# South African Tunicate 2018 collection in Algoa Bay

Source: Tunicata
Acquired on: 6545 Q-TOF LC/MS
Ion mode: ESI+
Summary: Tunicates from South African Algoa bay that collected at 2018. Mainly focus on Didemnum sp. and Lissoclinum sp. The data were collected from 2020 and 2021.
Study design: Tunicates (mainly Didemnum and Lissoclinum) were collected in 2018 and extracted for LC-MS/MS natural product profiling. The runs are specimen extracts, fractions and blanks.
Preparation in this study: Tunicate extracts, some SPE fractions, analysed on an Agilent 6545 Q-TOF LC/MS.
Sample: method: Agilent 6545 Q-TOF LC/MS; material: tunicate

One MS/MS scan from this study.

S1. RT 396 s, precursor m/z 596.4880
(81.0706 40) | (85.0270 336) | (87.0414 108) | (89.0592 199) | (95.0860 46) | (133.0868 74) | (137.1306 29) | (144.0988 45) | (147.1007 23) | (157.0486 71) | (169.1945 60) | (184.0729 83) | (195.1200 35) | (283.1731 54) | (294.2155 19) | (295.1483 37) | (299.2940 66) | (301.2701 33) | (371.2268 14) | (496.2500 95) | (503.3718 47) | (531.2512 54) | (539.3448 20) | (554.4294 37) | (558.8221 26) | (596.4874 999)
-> Ion formula probably C35H66NO6+.
